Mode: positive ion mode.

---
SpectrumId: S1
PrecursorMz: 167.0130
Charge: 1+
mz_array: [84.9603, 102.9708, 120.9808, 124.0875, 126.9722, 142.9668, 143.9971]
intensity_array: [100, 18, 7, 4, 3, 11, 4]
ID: Probably not a sample metabolite as such: calcium adduct ion, CaC5H7N2O2+. Elutes at 5 s.

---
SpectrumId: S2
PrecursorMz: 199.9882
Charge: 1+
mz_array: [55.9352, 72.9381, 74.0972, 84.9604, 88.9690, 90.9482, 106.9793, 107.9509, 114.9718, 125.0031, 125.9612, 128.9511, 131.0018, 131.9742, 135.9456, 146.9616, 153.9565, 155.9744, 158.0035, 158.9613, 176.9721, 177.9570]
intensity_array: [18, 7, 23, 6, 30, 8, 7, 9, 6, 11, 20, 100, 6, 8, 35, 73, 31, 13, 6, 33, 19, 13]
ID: Reads as inorganic or metal-containing ion. Elutes at 5 s.

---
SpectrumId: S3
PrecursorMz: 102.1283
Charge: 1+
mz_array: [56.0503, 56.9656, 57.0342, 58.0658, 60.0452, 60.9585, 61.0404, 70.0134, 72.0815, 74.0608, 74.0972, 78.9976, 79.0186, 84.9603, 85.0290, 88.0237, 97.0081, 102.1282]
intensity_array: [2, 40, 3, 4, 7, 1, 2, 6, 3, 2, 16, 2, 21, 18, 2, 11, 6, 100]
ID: Tentative composition C6H16N+. Elutes at 5 s.

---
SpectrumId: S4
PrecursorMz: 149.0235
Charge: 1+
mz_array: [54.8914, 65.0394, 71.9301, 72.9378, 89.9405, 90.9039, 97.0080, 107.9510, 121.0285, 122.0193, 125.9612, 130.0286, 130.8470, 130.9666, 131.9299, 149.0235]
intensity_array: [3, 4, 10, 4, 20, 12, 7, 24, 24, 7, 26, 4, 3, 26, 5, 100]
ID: Reads as inorganic or metal-containing ion. Elutes at 9 s.

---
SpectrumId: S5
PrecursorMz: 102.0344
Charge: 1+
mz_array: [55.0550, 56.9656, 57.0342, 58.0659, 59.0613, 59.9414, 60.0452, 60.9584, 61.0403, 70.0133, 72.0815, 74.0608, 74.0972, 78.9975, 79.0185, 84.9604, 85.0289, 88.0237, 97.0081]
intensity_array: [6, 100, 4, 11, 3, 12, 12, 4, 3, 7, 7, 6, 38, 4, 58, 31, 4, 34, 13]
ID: Unknown. Elutes at 14 s.

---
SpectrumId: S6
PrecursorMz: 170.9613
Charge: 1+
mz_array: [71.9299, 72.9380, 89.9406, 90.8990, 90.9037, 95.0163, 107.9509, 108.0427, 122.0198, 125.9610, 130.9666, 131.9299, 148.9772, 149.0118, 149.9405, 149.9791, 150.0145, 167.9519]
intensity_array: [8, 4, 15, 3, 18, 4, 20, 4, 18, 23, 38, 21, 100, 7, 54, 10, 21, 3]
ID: Reads as inorganic or metal-containing ion. Elutes at 113 s.

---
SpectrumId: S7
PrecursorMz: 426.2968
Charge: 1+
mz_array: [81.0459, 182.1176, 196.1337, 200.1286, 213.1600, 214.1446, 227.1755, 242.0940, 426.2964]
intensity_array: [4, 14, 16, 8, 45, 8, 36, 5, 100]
assignment: ["C4H5N2+", "C10H16NO2+", "C11H18NO2+", "C10H18NO3+", "C11H21N2O2+", "C11H20NO3+", "C12H23N2O2+", null, "C22H40N3O5+ (precursor)"]
ID: Tentative composition C22H40N3O5+. Elutes at 121 s.

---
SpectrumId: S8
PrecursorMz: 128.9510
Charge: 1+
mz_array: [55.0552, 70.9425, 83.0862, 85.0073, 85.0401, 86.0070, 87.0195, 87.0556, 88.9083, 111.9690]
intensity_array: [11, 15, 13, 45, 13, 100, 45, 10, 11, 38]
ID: No confident match or formula. Elutes at 132 s.

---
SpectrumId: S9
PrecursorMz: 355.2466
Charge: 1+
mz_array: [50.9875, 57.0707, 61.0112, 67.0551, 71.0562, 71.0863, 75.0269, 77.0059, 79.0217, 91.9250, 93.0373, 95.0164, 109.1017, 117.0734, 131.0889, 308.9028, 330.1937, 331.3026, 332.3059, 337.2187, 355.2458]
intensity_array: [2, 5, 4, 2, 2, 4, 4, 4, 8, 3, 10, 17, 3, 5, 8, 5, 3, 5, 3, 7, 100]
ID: By mass alone: 109.1017 C8H13+, 71.0863 C5H11+. Elutes at 141 s.

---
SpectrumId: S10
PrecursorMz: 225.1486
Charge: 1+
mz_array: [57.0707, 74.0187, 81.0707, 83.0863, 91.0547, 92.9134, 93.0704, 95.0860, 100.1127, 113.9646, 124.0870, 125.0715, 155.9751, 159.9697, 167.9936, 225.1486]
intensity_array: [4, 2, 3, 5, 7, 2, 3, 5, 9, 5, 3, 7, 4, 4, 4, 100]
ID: Tentative composition C13H21O3+. Elutes at 141 s.

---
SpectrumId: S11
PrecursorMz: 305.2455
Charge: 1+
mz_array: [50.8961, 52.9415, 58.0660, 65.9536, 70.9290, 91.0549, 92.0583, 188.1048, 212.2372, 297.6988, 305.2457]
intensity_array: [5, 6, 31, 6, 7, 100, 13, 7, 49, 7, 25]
assignment: [null, null, null, null, null, "C7H7+", null, null, null, null, "C18H34NaO2+ (precursor)"]
ID: Likely formula C18H34O2 ([M+Na]+, ion C18H34NaO2+). This ion alone may not settle the call. Elutes at 151 s.

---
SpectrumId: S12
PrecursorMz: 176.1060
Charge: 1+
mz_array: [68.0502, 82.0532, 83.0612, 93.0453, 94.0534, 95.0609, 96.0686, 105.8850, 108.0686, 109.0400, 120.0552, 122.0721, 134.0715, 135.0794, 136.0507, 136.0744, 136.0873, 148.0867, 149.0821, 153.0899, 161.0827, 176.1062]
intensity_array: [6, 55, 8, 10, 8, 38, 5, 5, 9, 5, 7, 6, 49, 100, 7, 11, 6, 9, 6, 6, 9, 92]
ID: By mass alone: 161.0827 C8H9N4+, 136.0873 C7H10N3+, 134.0715 C7H8N3+, 122.0721 C6H8N3+, 68.0502 C4H6N+. Elutes at 168 s.

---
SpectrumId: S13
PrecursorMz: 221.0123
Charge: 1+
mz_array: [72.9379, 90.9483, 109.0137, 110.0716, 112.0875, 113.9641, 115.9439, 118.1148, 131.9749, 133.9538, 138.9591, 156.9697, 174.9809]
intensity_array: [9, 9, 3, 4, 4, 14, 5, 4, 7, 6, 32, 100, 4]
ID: Reads as inorganic or metal-containing ion. Elutes at 188 s.

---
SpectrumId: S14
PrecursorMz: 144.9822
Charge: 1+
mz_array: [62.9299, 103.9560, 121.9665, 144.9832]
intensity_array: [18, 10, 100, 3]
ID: Reads as inorganic or metal-containing ion. Elutes at 224 s.

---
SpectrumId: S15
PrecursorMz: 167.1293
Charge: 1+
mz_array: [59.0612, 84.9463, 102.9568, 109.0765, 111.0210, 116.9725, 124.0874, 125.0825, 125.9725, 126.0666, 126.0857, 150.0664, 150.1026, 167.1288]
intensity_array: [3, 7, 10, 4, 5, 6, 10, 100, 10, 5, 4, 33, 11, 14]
assignment: [null, null, null, "C6H9N2+", null, null, "C6H10N3+", "C5H9N4+", null, null, null, null, "C8H12N3+", "C8H15N4+ (precursor)"]
ID: Likely formula C8H14N4 ([M+H]+, ion C8H15N4+). Elutes at 230 s.

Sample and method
Acquired on: Q Exactive
This injection: method: C18 RP UHPLC, Q Exactive, positive mode; run type: blank
Project: Lab Serum Samples 11122019
